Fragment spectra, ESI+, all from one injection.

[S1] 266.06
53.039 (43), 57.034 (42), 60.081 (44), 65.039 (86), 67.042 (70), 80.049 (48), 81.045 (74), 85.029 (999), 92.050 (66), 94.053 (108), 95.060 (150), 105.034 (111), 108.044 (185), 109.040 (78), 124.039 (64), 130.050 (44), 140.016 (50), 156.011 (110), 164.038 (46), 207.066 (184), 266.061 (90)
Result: By mass alone: 124.039 C6H6NO2+, 109.040 C5H5N2O+, 108.044 C6H6NO+, 95.060 C5H7N2+, 92.050 C6H6N+, 85.029 C4H5O2+, 81.045 C4H5N2+, 65.039 C5H5+. No confident formula. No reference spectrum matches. Retention 455 s.

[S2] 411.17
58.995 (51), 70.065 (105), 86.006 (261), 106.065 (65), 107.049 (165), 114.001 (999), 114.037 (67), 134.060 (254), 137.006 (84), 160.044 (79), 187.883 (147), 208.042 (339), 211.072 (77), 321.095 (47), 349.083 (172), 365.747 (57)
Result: By mass alone: 107.049 C7H7O+, 106.065 C7H8N+, 70.065 C4H8N+. No confident formula. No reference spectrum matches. Retention 444 s.

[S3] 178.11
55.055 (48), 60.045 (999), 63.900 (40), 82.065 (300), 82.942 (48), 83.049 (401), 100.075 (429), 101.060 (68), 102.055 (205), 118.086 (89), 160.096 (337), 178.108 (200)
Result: No confident formula. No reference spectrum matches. Retention 482 s.

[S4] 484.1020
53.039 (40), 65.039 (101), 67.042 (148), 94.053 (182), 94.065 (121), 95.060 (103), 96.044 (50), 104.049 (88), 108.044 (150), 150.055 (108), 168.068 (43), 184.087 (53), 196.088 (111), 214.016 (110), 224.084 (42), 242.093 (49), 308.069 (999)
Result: By mass alone: 108.044 C6H6NO+, 104.049 C7H6N+, 95.060 C5H7N2+, 94.065 C6H8N+, 65.039 C5H5+. No confident formula. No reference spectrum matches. Retention 480 s.

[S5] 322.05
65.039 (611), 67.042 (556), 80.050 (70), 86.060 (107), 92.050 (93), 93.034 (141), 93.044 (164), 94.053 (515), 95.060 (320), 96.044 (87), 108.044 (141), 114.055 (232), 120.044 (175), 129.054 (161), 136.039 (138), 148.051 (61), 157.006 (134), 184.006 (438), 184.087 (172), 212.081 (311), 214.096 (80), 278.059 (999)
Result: By mass alone: 136.039 C7H6NO2+, 129.054 C6H9O3+, 120.044 C7H6NO+, 114.055 C5H8NO2+, 108.044 C6H6NO+, 96.044 C5H6NO+, 95.060 C5H7N2+, 93.044 C5H5N2+, 93.034 C6H5O+, 92.050 C6H6N+, 86.060 C4H8NO+, 80.050 C5H6N+, 65.039 C5H5+. No confident formula. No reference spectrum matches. Retention 490 s.

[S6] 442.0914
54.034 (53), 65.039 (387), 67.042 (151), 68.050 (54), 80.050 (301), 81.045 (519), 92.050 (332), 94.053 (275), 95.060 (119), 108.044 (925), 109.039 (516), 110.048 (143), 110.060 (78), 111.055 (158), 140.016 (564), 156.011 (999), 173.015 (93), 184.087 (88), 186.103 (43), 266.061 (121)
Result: By mass alone: 111.055 C5H7N2O+, 110.060 C6H8NO+, 109.039 C5H5N2O+, 108.044 C6H6NO+, 95.060 C5H7N2+, 92.050 C6H6N+, 81.045 C4H5N2+, 80.050 C5H6N+, 68.050 C4H6N+, 65.039 C5H5+, 54.034 C3H4N+. No confident formula. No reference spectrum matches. Retention 495 s.

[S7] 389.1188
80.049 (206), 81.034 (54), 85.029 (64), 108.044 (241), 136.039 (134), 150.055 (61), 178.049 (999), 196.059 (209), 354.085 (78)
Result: By mass alone: 108.044 C6H6NO+, 85.029 C4H5O2+, 81.034 C5H5O+, 80.049 C5H6N+. No confident formula. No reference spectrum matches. Retention 478 s.

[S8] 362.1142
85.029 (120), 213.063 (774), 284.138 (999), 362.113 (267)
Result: By mass alone: 85.029 C4H5O2+. No confident formula. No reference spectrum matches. Retention 447 s.

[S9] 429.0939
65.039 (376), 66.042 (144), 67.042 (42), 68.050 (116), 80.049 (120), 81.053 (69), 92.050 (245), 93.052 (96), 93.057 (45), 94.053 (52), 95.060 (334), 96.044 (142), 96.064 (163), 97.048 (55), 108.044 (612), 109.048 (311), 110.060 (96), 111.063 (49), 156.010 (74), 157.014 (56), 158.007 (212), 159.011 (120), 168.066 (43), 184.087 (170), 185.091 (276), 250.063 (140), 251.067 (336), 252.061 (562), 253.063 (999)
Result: By mass alone: 110.060 C6H8NO+, 108.044 C6H6NO+, 96.044 C5H6NO+, 95.060 C5H7N2+, 92.050 C6H6N+, 80.049 C5H6N+, 68.050 C4H6N+, 65.039 C5H5+. No confident formula. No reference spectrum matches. Retention 495 s.

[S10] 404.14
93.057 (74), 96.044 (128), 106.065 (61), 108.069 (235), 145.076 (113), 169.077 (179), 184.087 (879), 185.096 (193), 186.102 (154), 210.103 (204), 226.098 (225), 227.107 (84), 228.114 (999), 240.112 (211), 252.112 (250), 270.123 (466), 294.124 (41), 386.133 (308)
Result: By mass alone: 145.076 C9H9N2+, 106.065 C7H8N+, 96.044 C5H6NO+. No confident formula. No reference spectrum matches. Retention 444 s.

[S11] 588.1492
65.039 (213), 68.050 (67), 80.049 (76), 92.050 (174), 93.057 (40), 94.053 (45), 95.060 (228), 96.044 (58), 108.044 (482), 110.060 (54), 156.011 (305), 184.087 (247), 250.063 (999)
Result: By mass alone: 110.060 C6H8NO+, 108.044 C6H6NO+, 96.044 C5H6NO+, 95.060 C5H7N2+, 92.050 C6H6N+, 80.049 C5H6N+, 68.050 C4H6N+, 65.039 C5H5+. No confident formula. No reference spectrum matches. Retention 492 s.

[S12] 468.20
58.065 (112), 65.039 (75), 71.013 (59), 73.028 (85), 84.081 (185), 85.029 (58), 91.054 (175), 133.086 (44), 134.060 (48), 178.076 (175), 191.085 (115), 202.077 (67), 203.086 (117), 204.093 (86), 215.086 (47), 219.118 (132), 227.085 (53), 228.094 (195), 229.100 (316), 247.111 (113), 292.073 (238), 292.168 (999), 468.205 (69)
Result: By mass alone: 91.054 C7H7+, 85.029 C4H5O2+, 84.081 C5H10N+, 73.028 C3H5O2+, 71.013 C3H3O2+, 65.039 C5H5+, 58.065 C3H8N+. No confident formula. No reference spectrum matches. Retention 465 s.

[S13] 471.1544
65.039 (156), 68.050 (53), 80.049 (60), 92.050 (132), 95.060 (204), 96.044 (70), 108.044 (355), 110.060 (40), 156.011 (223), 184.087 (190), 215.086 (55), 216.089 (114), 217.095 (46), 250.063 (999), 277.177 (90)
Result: By mass alone: 108.044 C6H6NO+, 96.044 C5H6NO+, 95.060 C5H7N2+, 92.050 C6H6N+, 80.049 C5H6N+, 68.050 C4H6N+, 65.039 C5H5+. No confident formula. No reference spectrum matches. Retention 478 s.

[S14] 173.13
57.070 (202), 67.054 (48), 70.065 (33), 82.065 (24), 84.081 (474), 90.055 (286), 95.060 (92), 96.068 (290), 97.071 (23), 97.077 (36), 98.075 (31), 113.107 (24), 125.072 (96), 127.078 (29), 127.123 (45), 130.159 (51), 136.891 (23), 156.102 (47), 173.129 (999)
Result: By mass alone: 156.102 C8H14NO2+, 90.055 C3H8NO2+, 84.081 C5H10N+, 82.065 C5H8N+, 70.065 C4H8N+, 67.054 C5H7+, 57.070 C4H9+. No confident formula. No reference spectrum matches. Retention 483 s.

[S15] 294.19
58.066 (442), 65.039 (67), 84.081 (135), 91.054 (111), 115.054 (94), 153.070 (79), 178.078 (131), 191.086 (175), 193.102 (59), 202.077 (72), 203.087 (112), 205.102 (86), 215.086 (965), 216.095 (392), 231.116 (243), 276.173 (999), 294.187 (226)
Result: By mass alone: 91.054 C7H7+, 84.081 C5H10N+, 65.039 C5H5+. No confident formula. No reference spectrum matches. Retention 447 s.

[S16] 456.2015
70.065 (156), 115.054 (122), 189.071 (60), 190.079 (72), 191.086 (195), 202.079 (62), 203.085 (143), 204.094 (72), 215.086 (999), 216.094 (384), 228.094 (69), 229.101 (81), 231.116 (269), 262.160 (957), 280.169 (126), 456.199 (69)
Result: By mass alone: 115.054 C9H7+, 70.065 C4H8N+. No confident formula. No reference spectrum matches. Retention 468 s.

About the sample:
Species: Homo sapiens
Acquired on: Q Exactive
This injection: material: urine; smoking: NonSmoker; method: pHILIC, Q Exactive, positive mode MS/MS; clinical group: resistant hypertension patients; extract: chloroform/methanol/water (1:3:1)
Title: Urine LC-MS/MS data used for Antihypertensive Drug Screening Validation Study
